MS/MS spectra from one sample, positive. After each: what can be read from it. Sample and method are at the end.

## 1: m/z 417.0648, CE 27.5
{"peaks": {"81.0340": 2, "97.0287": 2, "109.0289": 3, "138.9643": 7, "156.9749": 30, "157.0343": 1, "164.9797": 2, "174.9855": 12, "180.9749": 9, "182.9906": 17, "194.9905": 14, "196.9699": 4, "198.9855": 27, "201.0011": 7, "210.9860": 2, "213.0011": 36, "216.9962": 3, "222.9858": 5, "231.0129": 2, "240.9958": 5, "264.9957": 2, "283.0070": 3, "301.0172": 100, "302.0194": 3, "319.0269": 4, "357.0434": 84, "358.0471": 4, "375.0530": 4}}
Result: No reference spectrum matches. Candidate ion formulas, none certain: C14H18NaO13+ 0.10. Precursor loses C2H4O2 to 357.0434.

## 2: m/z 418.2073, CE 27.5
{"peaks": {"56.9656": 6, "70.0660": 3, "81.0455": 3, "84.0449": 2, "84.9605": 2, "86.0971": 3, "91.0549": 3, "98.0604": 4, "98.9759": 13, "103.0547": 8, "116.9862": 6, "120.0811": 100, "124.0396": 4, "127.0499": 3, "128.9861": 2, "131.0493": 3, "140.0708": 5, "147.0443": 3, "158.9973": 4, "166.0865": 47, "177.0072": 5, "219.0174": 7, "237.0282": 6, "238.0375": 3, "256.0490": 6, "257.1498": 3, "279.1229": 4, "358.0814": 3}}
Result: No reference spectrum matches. Formula: undetermined. Fragments with one fitting formula: 166.0865 C9H12NO2+, 140.0708 C7H10NO2+, 120.0811 C8H10N+, 103.0547 C8H7+. Possible markers: 120.0811 (phenylalanine immonium).

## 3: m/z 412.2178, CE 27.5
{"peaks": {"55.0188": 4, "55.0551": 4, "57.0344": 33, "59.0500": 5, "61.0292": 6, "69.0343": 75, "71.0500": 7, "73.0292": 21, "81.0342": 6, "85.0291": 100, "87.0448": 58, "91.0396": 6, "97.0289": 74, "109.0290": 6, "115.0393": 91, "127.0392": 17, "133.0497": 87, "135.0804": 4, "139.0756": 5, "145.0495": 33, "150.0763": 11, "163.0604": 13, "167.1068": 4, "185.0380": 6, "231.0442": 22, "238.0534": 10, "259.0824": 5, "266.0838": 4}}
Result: [M+NH4]+ of C17H30O10; a weak lead is CC(C)=CCCOC1OC(COC2OCC(O)(CO)C2O)C(O)C(O)C1O or something close to it. Class: Fatty Acyls.
Annotated peaks: 55.0188 C3H3O+ | 55.0551 C4H7+ | 57.0344 C3H5O+ | 59.0500 C3H7O+ | 61.0292 C2H5O2+ | 69.0343 C4H5O+ | 71.0500 C4H7O+ | 73.0292 C3H5O2+ | 81.0342 C5H5O+ | 85.0291 C4H5O2+ | 87.0448 C4H7O2+ | 91.0396 C3H7O3+ | 97.0289 C5H5O2+ | 109.0290 C6H5O2+ | 115.0393 C5H7O3+ | 127.0392 C6H7O3+ | 133.0497 C5H9O4+ | 135.0804 C9H11O+ | 139.0756 C8H11O2+ | 145.0495 C6H9O4+ | 150.0763 C5H12NO4+ | 163.0604 C6H11O5+ | 167.1068 C10H15O2+

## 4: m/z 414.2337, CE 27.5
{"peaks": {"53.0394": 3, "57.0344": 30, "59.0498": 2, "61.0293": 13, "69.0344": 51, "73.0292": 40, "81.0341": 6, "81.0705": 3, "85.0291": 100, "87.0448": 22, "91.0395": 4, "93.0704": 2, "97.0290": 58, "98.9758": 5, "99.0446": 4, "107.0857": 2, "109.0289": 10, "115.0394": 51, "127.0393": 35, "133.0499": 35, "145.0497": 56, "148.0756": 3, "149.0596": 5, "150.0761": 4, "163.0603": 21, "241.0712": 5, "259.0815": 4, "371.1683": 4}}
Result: [M+NH4]+ of C17H32O10; a weak lead is hexyl 6-O-pentopyranosylhexopyranoside, CCCCCCOC1OC(COC2OCC(O)C(O)C2O)C(O)C(O)C1O or something close to it.
Candidates for C17H32O10 [M+NH4]+, with the chance of each: hexyl 6-O-pentopyranosylhexopyranoside, CCCCCCOC1OC(COC2OCC(O)C(O)C2O)C(O)C(O)C1O 62% | 1-Hexanol arabinosylglucoside, CCCCCCOC1OC(COC2OC(CO)C(O)C2O)C(O)C(O)C1O 3% | none of these 35%
Annotated peaks: 57.0344 C3H5O+ | 61.0293 C2H5O2+ | 69.0344 C4H5O+ | 73.0292 C3H5O2+ | 81.0341 C5H5O+ | 85.0291 C4H5O2+ | 87.0448 C4H7O2+ | 91.0395 C3H7O3+ | 97.0290 C5H5O2+ | 99.0446 C5H7O2+ | 109.0289 C6H5O2+ | 115.0394 C5H7O3+ | 127.0393 C6H7O3+ | 133.0499 C5H9O4+ | 145.0497 C6H9O4+ | 149.0596 C9H9O2+ | 163.0603 C6H11O5+

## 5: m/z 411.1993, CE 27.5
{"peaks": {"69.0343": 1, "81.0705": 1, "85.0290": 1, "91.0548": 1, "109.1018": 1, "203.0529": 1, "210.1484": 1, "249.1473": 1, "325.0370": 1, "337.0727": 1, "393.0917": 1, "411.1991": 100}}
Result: Best ion formula, uncertain: C19H32NaO8+.
Candidates for C19H32O8 [M+Na]+, with the chance of each: 5a,6a-Epoxy-7E-megastigmene-3a,9e-diol 3-glucoside, CC(O)C=CC12OC1(C)CC(OC1OC(CO)C(O)C(O)C1O)CC2(C)C 19% | CC(O)CCC1C(COC2OC(CO)C(O)C(O)C2O)=CC(=O)CC1(C)C 9% | Excoecarioside A, CC1=CC(=O)CC(C)(COC2OC(CO)C(O)C(O)C2O)C1CCC(C)O 5% | none of these 67%
Annotated peaks: 69.0343 C4H5O+ | 81.0705 C6H9+ | 85.0290 C4H5O2+ | 91.0548 C7H7+ | 109.1018 C8H13+ | 203.0529 C6H12NaO6+ | 249.1473 C13H22NaO3+ | 411.1991 C19H32NaO8+ precursor

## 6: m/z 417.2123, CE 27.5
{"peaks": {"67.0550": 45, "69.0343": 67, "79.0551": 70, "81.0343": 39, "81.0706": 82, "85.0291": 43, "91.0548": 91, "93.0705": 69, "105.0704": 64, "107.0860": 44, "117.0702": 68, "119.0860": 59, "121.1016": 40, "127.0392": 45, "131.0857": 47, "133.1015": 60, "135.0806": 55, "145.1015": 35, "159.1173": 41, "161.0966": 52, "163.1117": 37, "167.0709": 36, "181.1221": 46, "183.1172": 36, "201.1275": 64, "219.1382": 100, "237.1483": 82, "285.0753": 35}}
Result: Best ion formula, uncertain: C20H33O9+.
Annotated peaks: 67.0550 C5H7+ | 69.0343 C4H5O+ | 79.0551 C6H7+ | 81.0343 C5H5O+ | 81.0706 C6H9+ | 85.0291 C4H5O2+ | 91.0548 C7H7+ | 93.0705 C7H9+ | 105.0704 C8H9+ | 107.0860 C8H11+ | 117.0702 C9H9+ | 119.0860 C9H11+ | 121.1016 C9H13+ | 127.0392 C6H7O3+ | 131.0857 C10H11+ | 133.1015 C10H13+ | 135.0806 C9H11O+ | 145.1015 C11H13+ | 159.1173 C12H15+ | 161.0966 C11H13O+ | 163.1117 C11H15O+ | 167.0709 C9H11O3+ | 181.1221 C11H17O2+ | 183.1172 C14H15+ | 201.1275 C14H17O+ | 219.1382 C14H19O2+ | 237.1483 C14H21O3+

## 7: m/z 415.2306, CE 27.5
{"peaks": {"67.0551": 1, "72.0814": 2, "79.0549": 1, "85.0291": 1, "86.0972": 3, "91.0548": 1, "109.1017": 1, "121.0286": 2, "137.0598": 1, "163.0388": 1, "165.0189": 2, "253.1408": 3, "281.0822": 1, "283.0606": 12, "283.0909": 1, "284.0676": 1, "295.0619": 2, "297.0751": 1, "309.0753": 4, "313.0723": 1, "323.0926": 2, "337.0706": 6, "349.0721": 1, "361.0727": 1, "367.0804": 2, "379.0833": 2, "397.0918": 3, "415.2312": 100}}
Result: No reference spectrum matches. Formula: undetermined. Fragments with one fitting formula: 109.1017 C8H13+, 91.0548 C7H7+.

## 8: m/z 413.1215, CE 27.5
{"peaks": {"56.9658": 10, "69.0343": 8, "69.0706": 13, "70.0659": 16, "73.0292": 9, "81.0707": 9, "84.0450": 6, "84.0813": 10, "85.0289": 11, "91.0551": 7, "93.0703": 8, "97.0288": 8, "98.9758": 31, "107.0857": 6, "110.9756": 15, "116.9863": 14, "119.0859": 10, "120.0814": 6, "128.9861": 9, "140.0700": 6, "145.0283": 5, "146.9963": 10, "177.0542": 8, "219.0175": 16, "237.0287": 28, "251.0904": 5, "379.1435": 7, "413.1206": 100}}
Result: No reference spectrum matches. Formula: undetermined. Fragments with one fitting formula: 120.0814 C8H10N+, 119.0859 C9H11+, 107.0857 C8H11+, 97.0288 C5H5O2+, 93.0703 C7H9+, 85.0289 C4H5O2+, 84.0813 C5H10N+, 84.0450 C4H6NO+. Possible markers: 120.0814 (phenylalanine immonium), 84.0813 (lysine or pipecolate immonium), 84.0450 (glutamate or glutamine fragment).

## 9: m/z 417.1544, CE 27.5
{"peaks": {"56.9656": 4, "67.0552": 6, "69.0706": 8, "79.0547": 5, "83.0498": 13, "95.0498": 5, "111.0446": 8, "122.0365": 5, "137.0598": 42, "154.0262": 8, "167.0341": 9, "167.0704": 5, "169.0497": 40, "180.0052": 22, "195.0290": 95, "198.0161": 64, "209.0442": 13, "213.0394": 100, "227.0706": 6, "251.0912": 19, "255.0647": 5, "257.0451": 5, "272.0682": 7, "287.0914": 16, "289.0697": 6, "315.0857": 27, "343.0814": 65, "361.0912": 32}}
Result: Best ion formula, uncertain: C22H25O8+.
Annotated peaks: 67.0552 C5H7+ | 69.0706 C5H9+ | 79.0547 C6H7+ | 83.0498 C5H7O+ | 95.0498 C6H7O+ | 111.0446 C6H7O2+ | 137.0598 C8H9O2+ | 167.0341 C8H7O4+ | 167.0704 C9H11O3+ | 169.0497 C8H9O4+ | 195.0290 C9H7O5+ | 198.0161 C8H6O6+• | 209.0442 C10H9O5+ | 213.0394 C9H9O6+ | 227.0706 C14H11O3+ | 251.0912 C13H15O5+ | 255.0647 C15H11O4+ | 257.0451 C14H9O5+ | 287.0914 C16H15O5+ | 343.0814 C18H15O7+

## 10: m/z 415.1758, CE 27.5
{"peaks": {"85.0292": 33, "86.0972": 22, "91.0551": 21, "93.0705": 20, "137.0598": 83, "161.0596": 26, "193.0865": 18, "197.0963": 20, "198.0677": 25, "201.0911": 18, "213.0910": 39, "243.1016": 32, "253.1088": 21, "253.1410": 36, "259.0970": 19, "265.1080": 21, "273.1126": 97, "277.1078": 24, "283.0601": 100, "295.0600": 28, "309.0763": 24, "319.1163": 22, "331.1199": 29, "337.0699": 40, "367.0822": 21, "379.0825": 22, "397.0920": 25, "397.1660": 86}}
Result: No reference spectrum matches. Formula: undetermined. Precursor loses H2O to 397.1660. Fragments with one fitting formula: 93.0705 C7H9+.

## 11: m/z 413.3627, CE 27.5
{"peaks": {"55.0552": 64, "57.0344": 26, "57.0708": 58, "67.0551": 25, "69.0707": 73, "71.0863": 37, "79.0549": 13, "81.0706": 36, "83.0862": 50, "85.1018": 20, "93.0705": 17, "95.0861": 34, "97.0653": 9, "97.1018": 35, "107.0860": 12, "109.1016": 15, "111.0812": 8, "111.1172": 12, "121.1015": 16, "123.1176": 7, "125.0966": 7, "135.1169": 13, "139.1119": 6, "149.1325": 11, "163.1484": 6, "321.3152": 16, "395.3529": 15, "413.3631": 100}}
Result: Composition C25H49O4+; not identified further.
Annotated peaks: 55.0552 C4H7+ | 57.0344 C3H5O+ | 57.0708 C4H9+ | 67.0551 C5H7+ | 69.0707 C5H9+ | 71.0863 C5H11+ | 79.0549 C6H7+ | 81.0706 C6H9+ | 83.0862 C6H11+ | 85.1018 C6H13+ | 93.0705 C7H9+ | 95.0861 C7H11+ | 97.0653 C6H9O+ | 97.1018 C7H13+ | 107.0860 C8H11+ | 109.1016 C8H13+ | 111.0812 C7H11O+ | 111.1172 C8H15+ | 121.1015 C9H13+ | 123.1176 C9H15+ | 125.0966 C8H13O+ | 135.1169 C10H15+ | 139.1119 C9H15O+ | 149.1325 C11H17+ | 163.1484 C12H19+ | 321.3152 C22H41O+ | 395.3529 C25H47O3+ | 413.3631 C25H49O4+ precursor

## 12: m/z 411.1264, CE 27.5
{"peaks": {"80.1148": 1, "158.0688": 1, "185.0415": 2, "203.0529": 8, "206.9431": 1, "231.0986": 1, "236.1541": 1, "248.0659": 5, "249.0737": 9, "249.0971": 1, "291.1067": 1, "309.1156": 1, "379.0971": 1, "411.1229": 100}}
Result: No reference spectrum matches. Formula: undetermined. Precursor loses C6H10O5 to 249.0737.

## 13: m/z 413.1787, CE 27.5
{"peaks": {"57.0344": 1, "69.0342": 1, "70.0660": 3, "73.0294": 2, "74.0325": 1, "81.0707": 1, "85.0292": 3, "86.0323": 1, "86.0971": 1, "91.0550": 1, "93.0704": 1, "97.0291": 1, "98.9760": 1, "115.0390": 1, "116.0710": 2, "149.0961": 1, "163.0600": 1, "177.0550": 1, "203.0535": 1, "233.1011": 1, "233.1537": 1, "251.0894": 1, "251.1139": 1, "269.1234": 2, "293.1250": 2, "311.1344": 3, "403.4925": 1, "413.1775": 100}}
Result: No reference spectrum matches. Formula: undetermined. Fragments with one fitting formula: 149.0961 C10H13O+, 116.0710 C5H10NO2+, 115.0390 C5H7O3+, 93.0704 C7H9+.

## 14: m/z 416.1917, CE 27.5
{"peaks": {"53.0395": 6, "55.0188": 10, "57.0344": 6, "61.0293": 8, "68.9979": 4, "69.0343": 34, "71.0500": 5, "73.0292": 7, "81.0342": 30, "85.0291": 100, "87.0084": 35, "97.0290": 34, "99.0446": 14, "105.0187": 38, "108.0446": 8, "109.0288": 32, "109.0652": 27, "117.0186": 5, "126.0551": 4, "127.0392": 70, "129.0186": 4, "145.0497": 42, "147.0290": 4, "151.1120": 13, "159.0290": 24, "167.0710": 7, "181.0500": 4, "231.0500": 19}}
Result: [M+NH4]+ of C19H26O9; a weak lead is Cc1ccc(C(C)C)cc1OC1OC(COC(=O)CC(=O)O)C(O)C(O)C1O or something close to it.
Candidates for C19H26O9 [M+NH4]+, with the chance of each: Cc1ccc(C(C)C)cc1OC1OC(COC(=O)CC(=O)O)C(O)C(O)C1O 26% | Cc1ccc(C(C)C)c(OC2OC(COC(=O)CC(=O)O)C(O)C(O)C2O)c1 (in silico) 3% | none of these 71%
Annotated peaks: 53.0395 C4H5+ | 55.0188 C3H3O+ | 57.0344 C3H5O+ | 61.0293 C2H5O2+ | 68.9979 C3HO2+ | 69.0343 C4H5O+ | 71.0500 C4H7O+ | 73.0292 C3H5O2+ | 81.0342 C5H5O+ | 85.0291 C4H5O2+ | 87.0084 C3H3O3+ | 97.0290 C5H5O2+ | 99.0446 C5H7O2+ | 105.0187 C3H5O4+ | 109.0288 C6H5O2+ | 109.0652 C7H9O+ | 117.0186 C4H5O4+ | 127.0392 C6H7O3+ | 129.0186 C5H5O4+ | 145.0497 C6H9O4+ | 147.0290 C5H7O5+ | 151.1120 C10H15O+ | 159.0290 C6H7O5+ | 167.0710 C9H11O3+ | 231.0500 C9H11O7+

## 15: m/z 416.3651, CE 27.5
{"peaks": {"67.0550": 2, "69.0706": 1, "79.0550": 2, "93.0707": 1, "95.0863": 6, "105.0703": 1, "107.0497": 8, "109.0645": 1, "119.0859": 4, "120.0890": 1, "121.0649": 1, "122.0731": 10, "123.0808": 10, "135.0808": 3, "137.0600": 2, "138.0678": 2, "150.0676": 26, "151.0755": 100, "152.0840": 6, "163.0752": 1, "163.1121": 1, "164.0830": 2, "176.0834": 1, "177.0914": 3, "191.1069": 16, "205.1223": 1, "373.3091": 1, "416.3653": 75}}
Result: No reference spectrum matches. Formula: undetermined. Fragments with one fitting formula: 151.0755 C9H11O2+, 123.0808 C8H11O+, 107.0497 C7H7O+.

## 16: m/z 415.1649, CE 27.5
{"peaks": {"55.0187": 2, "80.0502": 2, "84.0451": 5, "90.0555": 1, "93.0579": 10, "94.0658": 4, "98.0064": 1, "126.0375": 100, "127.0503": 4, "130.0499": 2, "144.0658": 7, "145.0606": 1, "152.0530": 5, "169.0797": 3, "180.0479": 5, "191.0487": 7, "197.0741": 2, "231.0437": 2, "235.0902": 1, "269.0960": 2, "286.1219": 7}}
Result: C17H27N4O6S+; most likely C17H26N4O6S as [M+H]+. No structure assigned.
Candidates for C17H26N4O6S [M+H]+, with the chance of each: CNCCSC1=C(C(=O)NC(CCC(N)=O)C(=O)O)N2C(=O)C(C(C)O)C2C1 (in silico) 13% | none of these 87%
Annotated peaks: 84.0451 C4H6NO+ | 94.0658 C6H8N+ | 126.0375 C6H8NS+ | 144.0658 C6H10NO3+ | 152.0530 C8H10NS+ | 180.0479 C9H10NOS+ | 286.1219 C12H20N3O3S+

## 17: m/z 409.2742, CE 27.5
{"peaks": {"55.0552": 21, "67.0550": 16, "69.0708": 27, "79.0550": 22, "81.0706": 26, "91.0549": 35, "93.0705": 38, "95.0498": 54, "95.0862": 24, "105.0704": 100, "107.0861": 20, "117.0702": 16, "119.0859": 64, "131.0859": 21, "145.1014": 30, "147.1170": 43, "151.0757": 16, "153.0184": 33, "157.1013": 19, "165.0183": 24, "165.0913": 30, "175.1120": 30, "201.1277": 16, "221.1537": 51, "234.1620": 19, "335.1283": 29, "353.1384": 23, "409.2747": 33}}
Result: C27H37O3+; most likely C27H36O3 as [M+H]+. No structure assigned.
Candidates for C27H36O3 [M+H]+, with the chance of each: Apo-10'-violaxanthal, CC(C=CC=O)=CC=CC=C(C)C=CC=C(C)C=CC12OC1(C)CC(O)CC2(C)C 22% | CC(C=CC=O)=CC=CC=C(C)C=CC=C(C)C1C=C2C(C)(C)CC(O)CC2(C)O1 (in silico) 5% | CC(=O)CCCC(C)(C)C(=O)C=CC(C)=CC=CC(C)=CC=CC=C(C)C=CC=O 3% | none of these 70%
Annotated peaks: 55.0552 C4H7+ | 67.0550 C5H7+ | 69.0708 C5H9+ | 79.0550 C6H7+ | 81.0706 C6H9+ | 91.0549 C7H7+ | 93.0705 C7H9+ | 95.0498 C6H7O+ | 95.0862 C7H11+ | 105.0704 C8H9+ | 107.0861 C8H11+ | 117.0702 C9H9+ | 119.0859 C9H11+ | 131.0859 C10H11+ | 145.1014 C11H13+ | 147.1170 C11H15+ | 151.0757 C9H11O2+ | 157.1013 C12H13+ | 165.0913 C10H13O2+ | 175.1120 C12H15O+ | 201.1277 C14H17O+ | 221.1537 C14H21O2+ | 234.1620 C15H22O2+• | 409.2747 C27H37O3+ precursor

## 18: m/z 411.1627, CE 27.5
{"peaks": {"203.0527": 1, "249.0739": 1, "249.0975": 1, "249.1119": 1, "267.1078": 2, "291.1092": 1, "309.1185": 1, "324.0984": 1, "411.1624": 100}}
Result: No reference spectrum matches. Candidate ion formulas, none certain: C18H28NaO9+ 0.62. If right, neutral C18H28O9, [M+Na]+. Under C18H28NaO9+: peaks explained: 309.1185 C12H21O9+, 267.1078 C10H19O8+, 249.1119 C14H17O4+, 249.0975 C10H17O7+, 249.0739 C11H14NaO5+, 203.0527 C6H12NaO6+.

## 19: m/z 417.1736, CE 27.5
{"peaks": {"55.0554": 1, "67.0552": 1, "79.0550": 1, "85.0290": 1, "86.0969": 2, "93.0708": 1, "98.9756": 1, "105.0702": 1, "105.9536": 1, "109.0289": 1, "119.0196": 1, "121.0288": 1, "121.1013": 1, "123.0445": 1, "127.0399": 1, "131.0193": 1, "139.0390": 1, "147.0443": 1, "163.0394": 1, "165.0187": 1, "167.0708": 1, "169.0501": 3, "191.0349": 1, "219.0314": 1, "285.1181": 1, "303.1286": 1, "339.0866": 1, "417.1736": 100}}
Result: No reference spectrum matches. Formula: undetermined. Fragments with one fitting formula: 169.0501 C8H9O4+, 167.0708 C9H11O3+, 139.0390 C7H7O3+, 123.0445 C7H7O2+, 121.1013 C9H13+, 109.0289 C6H5O2+, 105.0702 C8H9+, 86.0969 C5H12N+, 85.0290 C4H5O2+. Possible markers: 86.0969 (leucine or isoleucine immonium).

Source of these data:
Study organism: Rhynchosia volubilis
Acquired on: Q Exactive
Project: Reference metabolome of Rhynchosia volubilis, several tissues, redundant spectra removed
